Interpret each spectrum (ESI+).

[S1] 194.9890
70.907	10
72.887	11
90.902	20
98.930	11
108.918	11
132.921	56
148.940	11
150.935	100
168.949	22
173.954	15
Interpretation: Likely inorganic or metal-containing ion. Elutes at 0.1 min.

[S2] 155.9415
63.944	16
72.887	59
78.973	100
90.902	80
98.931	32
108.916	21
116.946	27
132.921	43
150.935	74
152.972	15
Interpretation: Likely inorganic or metal-containing ion. Elutes at 0.1 min.

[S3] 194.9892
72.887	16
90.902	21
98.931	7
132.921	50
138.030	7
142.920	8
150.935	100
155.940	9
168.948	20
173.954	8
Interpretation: Likely inorganic or metal-containing ion. Elutes at 0.1 min.

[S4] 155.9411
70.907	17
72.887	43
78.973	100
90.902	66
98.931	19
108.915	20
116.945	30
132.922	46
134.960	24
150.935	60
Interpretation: Likely inorganic or metal-containing ion. Elutes at 0.1 min.

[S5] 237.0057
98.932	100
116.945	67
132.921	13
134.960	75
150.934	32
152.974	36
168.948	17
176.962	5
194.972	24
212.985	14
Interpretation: Likely inorganic or metal-containing ion. Elutes at 0.2 min.

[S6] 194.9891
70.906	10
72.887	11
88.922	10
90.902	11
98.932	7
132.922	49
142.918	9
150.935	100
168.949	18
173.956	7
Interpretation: Likely inorganic or metal-containing ion. Elutes at 0.2 min.

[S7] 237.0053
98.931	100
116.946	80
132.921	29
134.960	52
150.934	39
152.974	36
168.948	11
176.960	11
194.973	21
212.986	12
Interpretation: Likely inorganic or metal-containing ion. Elutes at 0.2 min.

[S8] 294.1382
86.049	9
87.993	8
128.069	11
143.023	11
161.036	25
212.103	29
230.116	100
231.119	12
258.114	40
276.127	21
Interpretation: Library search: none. Formula: undetermined. Mass differences fit H2O to 276.127, 2 H2O to 258.114. Elutes at 0.5 min.

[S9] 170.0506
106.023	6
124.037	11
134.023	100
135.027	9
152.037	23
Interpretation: Reads as calcium adduct ion (CaC6H12NO2+). Elutes at 0.5 min.

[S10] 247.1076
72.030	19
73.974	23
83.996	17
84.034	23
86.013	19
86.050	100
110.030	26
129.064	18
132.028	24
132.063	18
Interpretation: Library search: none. Formula: undetermined. Elutes at 0.9 min.

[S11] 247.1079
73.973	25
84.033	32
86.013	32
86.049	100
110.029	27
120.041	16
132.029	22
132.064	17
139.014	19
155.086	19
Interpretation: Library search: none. Formula: undetermined. By mass alone: 155.086 C12H11+. Elutes at 0.9 min.

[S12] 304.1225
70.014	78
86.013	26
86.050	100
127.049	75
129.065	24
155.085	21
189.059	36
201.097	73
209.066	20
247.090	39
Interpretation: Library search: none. Formula: undetermined. By mass alone: 155.085 C12H11+. Elutes at 1.0 min.

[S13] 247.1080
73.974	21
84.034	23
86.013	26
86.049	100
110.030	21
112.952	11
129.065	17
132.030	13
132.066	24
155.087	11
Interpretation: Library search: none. Formula: undetermined. Elutes at 1.0 min.

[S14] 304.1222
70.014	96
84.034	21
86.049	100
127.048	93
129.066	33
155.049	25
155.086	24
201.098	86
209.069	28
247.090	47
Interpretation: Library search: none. Formula: undetermined. By mass alone: 155.086 C12H11+. Elutes at 1.0 min.

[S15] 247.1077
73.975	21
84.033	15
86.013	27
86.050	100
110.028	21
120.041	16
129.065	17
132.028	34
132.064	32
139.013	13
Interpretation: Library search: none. Formula: undetermined. By mass alone: 139.013 C5H3N2O3+, 132.064 C5H10NO3+. Elutes at 1.0 min.

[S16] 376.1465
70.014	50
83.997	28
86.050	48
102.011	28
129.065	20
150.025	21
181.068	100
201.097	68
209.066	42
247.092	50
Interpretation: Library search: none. Formula: undetermined. Elutes at 1.0 min.

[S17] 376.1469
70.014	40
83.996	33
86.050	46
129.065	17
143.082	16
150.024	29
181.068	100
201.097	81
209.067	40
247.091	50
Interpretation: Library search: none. Formula: undetermined. Elutes at 1.1 min.

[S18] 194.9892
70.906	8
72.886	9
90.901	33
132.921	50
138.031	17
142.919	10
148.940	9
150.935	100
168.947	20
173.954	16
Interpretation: Likely inorganic or metal-containing ion. Elutes at 1.2 min.

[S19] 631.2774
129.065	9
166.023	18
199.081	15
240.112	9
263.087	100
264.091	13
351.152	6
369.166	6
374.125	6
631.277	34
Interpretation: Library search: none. Formula candidates: C34H39N4O8+ 0.09. Elutes at 1.3 min.

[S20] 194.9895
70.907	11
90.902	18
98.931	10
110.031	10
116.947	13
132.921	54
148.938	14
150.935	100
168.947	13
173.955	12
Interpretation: Likely inorganic or metal-containing ion. Elutes at 1.3 min.

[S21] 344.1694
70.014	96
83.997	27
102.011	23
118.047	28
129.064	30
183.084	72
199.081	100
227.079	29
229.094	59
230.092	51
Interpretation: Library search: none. Formula: undetermined. Elutes at 1.4 min.

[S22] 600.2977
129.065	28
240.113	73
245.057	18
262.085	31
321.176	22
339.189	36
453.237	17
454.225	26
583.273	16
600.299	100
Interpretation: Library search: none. Formula candidates: C28H46N3O9S+ 0.17. Mass differences fit NH3 to 583.273. Elutes at 1.4 min.

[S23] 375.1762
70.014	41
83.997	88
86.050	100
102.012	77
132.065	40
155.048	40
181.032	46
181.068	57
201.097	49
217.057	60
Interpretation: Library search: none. Formula: undetermined. By mass alone: 132.065 C5H10NO3+. Elutes at 1.5 min.

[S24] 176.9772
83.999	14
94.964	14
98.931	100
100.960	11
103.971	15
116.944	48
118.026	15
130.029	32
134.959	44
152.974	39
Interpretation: Likely inorganic or metal-containing ion. Elutes at 1.5 min.

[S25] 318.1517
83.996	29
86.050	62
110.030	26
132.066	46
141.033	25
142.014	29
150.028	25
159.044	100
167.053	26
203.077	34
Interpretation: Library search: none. Formula: undetermined. By mass alone: 142.014 C5H4NO4+. Elutes at 1.6 min.

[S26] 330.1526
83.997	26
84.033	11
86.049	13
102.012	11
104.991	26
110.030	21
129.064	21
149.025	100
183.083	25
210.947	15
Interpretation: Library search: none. Formula: undetermined. Elutes at 1.6 min.

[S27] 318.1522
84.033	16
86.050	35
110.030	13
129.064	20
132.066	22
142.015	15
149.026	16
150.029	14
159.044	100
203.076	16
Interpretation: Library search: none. Formula: undetermined. By mass alone: 132.066 C5H10NO3+. Elutes at 1.6 min.

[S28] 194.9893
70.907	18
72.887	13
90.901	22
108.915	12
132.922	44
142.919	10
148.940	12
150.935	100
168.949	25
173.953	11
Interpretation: Likely inorganic or metal-containing ion. Elutes at 1.7 min.

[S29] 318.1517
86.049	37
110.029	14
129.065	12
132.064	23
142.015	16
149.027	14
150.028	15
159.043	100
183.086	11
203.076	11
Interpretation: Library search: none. Formula: undetermined. By mass alone: 132.064 C5H10NO3+. Elutes at 1.7 min.

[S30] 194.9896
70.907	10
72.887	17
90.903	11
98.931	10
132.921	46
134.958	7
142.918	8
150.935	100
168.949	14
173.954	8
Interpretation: Likely inorganic or metal-containing ion. Elutes at 1.7 min.

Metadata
Organism or sample type: Pseudomonas fluorescens
MS platform: impact HD
Strain: DSM 106121
Setting: growth temperature 28 C
Medium: DSMZ medium 1
Extract: water
Data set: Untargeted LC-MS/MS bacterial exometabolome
